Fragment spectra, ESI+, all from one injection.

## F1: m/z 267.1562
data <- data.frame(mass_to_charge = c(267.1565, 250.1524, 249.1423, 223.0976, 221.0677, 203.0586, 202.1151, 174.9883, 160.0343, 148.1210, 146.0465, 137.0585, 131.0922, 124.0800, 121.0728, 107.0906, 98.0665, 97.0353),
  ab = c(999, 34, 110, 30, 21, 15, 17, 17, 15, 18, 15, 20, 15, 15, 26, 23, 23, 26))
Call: Best ion formula, uncertain: C13H24NaO4+. A better scan would help confirm this. It comes off at 3.3 min.

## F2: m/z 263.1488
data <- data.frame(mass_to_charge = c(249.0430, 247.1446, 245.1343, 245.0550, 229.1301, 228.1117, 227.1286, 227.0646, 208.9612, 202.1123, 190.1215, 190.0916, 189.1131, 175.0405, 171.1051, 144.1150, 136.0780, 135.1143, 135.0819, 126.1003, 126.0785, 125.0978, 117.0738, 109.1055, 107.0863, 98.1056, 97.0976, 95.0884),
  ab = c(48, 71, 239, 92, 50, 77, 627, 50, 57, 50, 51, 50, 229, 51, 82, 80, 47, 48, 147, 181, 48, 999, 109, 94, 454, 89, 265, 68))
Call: The ion is C12H23O6+. A better scan would help confirm this. Much of the strong signal is not assigned to this ion. It comes off at 3.3 min.

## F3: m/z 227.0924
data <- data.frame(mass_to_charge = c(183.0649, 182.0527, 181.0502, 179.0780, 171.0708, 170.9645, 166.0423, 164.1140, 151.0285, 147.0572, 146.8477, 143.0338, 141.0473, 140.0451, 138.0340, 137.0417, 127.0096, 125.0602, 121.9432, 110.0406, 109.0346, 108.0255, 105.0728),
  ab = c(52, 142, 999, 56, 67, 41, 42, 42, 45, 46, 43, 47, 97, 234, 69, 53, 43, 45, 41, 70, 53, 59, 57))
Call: C11H15O5+; most likely C11H14O5 as [M+H]+. No structure assigned. Likely class: Organooxygen compounds. A better scan would help confirm this. It comes off at 2.6 min.
Peak formulas, by exact mass: 183.0649 = C9H11O4+ (loss of C2H4O); 181.0502 = C9H9O4+ (loss of C2H6O); 143.0338 = C6H7O4+ (loss of C5H8O); 125.0602 = C7H9O2+
Ranked candidates for C11H14O5 [M+H]+: COc1cc(C(=O)CCO)cc(OC)c1O, p=40%; 3-hydroxy-1-(3-hydroxy-4,5-dimethoxyphenyl)propan-1-one, COc1cc(C(=O)CCO)cc(O)c1OC, p=3%; none of these, p=57%

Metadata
Source given for the study: animalia
Instrument: maXis
Preparation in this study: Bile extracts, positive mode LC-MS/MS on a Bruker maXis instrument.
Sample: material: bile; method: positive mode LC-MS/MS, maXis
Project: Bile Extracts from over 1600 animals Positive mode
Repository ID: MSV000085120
